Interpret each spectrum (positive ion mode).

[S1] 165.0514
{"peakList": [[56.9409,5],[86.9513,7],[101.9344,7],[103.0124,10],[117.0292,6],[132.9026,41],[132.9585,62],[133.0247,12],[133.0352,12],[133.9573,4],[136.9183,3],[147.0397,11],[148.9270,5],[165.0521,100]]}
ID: Losses from the precursor: H2O to 147.0397, CH4O to 133.0247. RT 1091 s.

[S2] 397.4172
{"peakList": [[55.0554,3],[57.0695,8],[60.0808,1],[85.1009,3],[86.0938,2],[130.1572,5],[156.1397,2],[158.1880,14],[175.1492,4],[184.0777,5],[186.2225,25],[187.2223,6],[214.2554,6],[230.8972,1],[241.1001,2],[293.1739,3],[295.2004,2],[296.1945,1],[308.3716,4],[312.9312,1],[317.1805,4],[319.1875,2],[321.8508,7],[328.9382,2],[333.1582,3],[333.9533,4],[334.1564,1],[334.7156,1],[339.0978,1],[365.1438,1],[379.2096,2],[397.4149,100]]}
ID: Ion formula C25H53N2O+; adduct and structure open. A better scan would help confirm this. RT 1083 s.

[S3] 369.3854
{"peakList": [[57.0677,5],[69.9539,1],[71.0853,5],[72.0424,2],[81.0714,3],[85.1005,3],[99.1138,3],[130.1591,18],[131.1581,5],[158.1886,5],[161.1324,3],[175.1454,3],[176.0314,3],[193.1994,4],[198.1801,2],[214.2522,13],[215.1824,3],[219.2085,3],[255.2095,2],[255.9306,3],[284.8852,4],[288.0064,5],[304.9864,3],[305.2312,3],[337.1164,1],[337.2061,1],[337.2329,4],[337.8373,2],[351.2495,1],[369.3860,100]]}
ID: Ranked ion formulas (unconfirmed): C23H49N2O+, score 0.10. RT 1086 s.

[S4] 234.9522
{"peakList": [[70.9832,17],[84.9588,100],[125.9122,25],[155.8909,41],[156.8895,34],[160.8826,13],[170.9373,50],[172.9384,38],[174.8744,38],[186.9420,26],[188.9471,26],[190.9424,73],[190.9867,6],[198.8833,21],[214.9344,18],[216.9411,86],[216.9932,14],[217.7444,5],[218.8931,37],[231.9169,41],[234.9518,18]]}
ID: Likely inorganic or metal-containing ion. RT 1095 s.

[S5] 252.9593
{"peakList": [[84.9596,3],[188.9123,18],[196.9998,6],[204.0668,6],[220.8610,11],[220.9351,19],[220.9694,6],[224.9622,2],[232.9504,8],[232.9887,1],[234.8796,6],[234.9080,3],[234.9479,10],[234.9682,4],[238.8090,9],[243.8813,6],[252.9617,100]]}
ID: Likely inorganic or metal-containing ion. RT 1102 s.

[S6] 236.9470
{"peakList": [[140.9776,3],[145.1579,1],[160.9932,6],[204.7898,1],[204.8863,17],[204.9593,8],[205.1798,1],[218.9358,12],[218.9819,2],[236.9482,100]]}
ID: Likely inorganic or metal-containing ion. RT 1088 s.

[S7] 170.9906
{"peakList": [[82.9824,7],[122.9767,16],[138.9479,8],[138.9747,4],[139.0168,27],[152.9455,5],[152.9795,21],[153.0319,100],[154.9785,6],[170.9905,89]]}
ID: Likely inorganic or metal-containing ion. A better scan would help confirm this. RT 1101 s.

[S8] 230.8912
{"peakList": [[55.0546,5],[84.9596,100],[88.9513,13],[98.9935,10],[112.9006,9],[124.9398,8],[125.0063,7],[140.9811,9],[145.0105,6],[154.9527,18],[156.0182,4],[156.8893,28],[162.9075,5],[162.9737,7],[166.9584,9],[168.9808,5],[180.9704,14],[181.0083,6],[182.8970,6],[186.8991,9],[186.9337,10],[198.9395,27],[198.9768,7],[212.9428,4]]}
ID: Losses from the precursor: C2H2O3 to 156.8893. RT 1102 s.

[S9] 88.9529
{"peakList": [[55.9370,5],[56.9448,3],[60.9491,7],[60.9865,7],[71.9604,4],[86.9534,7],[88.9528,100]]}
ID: Likely inorganic or metal-containing ion. RT 1086 s.

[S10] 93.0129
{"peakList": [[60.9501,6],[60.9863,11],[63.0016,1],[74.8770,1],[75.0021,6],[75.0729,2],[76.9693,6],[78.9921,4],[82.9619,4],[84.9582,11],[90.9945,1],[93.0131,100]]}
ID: Likely inorganic or metal-containing ion. RT 1093 s.

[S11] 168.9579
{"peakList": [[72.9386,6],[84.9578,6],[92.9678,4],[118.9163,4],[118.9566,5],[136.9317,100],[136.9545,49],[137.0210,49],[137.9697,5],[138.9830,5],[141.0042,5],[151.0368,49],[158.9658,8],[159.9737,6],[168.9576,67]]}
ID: Likely inorganic or metal-containing ion. A better scan would help confirm this. RT 1100 s.

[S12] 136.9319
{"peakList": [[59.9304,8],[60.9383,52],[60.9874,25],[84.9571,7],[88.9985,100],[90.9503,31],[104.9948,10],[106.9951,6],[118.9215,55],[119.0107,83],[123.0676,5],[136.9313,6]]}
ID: Likely inorganic or metal-containing ion. RT 1103 s.

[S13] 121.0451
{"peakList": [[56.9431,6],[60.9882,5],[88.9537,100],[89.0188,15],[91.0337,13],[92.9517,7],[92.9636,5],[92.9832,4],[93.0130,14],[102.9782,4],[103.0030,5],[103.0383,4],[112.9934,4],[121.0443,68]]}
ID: Losses from the precursor: C2H4 to 93.0130, CH2O to 91.0337, CH4O to 89.0188. RT 1103 s.

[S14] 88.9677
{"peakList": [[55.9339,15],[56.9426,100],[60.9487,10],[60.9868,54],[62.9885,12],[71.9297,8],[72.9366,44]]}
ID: Likely inorganic or metal-containing ion. RT 1086 s.

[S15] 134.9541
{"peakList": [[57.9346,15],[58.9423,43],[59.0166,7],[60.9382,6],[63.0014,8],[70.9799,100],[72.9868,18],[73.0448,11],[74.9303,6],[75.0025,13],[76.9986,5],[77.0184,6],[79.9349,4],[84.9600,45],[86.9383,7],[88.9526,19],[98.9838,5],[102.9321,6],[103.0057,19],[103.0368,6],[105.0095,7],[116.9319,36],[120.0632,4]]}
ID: Likely inorganic or metal-containing ion. RT 1099 s.

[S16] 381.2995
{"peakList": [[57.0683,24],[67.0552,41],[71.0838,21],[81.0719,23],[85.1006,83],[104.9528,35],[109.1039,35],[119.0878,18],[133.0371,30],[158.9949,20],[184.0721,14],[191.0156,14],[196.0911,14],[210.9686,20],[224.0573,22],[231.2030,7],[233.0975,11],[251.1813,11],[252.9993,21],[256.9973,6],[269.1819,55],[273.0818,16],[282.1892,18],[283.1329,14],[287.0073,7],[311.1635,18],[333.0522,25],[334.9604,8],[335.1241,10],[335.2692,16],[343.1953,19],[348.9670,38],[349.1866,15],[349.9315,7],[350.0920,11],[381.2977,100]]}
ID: Best ion formula, uncertain: C21H42NaO4+. This spectrum alone may not be enough to confirm it. Much of the strong signal is not assigned to this ion. RT 1080 s.

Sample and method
Sample origin: Mus musculus
Instrument: 6545 Q-TOF LC/MS
Preparation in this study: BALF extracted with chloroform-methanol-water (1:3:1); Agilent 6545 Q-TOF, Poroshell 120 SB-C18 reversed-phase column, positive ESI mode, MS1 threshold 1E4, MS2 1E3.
Health: ARDS
Latitude and longitude as deposited: 40.00 N, 83.02 W
Treatment: ARDS, engineered EVs (IL4)
Material: bronchoalveolar lavage fluid
Extract: chloroform-methanol-water (1:3:1)
Project: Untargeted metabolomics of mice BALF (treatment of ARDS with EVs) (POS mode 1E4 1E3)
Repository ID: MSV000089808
